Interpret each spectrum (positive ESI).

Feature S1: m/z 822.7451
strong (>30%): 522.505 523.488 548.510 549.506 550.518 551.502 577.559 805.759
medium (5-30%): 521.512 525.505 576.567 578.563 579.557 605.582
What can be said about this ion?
Ion formula probably C51H98NO6+. The selected precursor is its M+2 isotope peak. Observed at 1632 s.

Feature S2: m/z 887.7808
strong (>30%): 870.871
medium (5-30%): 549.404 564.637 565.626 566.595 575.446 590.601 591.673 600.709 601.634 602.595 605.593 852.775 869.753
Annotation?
Ion formula probably C55H103N2O6+. This ion alone may not settle the call. Observed at 1639 s.

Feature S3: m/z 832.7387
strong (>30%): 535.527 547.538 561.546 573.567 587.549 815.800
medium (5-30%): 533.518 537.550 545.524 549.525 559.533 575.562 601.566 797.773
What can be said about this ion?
Ion formula probably C52H98NO6+. Observed at 1622 s.

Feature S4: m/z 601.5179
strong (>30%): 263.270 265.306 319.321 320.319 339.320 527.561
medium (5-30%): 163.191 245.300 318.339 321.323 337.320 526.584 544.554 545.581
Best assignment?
Ion formula probably C39H69O4+. This scan alone may not settle the call. Observed at 1643 s.

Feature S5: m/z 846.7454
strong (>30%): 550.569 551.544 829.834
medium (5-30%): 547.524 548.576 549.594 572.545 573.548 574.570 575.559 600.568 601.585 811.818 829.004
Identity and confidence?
Composition C53H98NO6+; not identified further. The selected precursor is its M+2 isotope peak. Observed at 1618 s.

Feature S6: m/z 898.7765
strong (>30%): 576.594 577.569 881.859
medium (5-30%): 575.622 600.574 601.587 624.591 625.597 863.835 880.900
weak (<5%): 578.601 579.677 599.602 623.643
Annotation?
Ion formula probably C57H102NO6+. The selected precursor is its M+2 isotope peak. Observed at 1632 s.

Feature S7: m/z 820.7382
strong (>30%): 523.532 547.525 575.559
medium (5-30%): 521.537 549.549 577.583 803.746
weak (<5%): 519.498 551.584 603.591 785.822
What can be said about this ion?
Composition C51H98NO6+; not identified further. This scan alone may not settle the call. Observed at 1640 s.

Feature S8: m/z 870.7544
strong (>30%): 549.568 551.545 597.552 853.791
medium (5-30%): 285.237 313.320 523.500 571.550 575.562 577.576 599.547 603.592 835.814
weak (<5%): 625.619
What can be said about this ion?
Ion formula probably C55H100NO6+. Observed at 1635 s.

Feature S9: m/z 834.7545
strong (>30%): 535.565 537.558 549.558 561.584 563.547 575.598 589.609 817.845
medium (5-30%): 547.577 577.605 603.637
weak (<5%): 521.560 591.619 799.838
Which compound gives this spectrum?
Ion formula probably C52H100NO6+. Observed at 1647 s.

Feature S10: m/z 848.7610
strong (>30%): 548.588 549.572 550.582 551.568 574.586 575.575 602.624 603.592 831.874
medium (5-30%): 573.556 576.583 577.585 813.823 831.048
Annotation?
Composition C53H100NO6+; not identified further. The selected precursor is its M+2 isotope peak. Observed at 1635 s.

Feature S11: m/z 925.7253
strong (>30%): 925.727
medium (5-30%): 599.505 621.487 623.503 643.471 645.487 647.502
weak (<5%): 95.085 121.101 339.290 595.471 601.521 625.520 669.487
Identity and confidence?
Ion formula probably C59H98NaO6+. Observed at 1613 s.
Peaks: m/z 925.727 precursor; m/z 669.487 C43H66NaO4+; m/z 601.521 C39H69O4+; m/z 599.505 C39H67O4+; m/z 339.290 C21H39O3+; m/z 121.101 C9H13+; m/z 95.085 C7H11+

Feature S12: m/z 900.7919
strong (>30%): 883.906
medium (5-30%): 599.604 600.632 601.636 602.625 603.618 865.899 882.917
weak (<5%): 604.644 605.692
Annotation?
Composition C57H104NO6+; not identified further. The selected precursor is its M+2 isotope peak. Observed at 1641 s.

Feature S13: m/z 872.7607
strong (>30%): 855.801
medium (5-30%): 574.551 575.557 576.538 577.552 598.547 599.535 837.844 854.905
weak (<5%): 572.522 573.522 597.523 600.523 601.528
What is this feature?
Composition C55H100NO6+; not identified further. The selected precursor is its M+2 isotope peak. Observed at 1619 s.

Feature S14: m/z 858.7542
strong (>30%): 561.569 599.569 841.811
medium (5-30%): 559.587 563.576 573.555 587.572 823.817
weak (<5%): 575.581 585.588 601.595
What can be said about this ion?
Ion formula probably C54H100NO6+. This scan alone may not settle the call. Much of the strong signal is not assigned to this ion. Observed at 1624 s.

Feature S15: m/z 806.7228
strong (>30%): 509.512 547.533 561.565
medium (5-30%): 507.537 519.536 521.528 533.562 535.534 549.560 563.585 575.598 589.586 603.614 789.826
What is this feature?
Composition C50H96NO6+; not identified further. This scan alone may not settle the call. Observed at 1622 s.

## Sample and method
Sample origin: Homo sapiens
MS platform: LTQ Velos ETD
Study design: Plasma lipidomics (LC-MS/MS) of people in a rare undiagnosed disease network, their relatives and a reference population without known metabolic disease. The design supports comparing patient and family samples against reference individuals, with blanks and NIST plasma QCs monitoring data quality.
Material: blood plasma
Method: LC-MS/MS lipidomics positive mode
Clinical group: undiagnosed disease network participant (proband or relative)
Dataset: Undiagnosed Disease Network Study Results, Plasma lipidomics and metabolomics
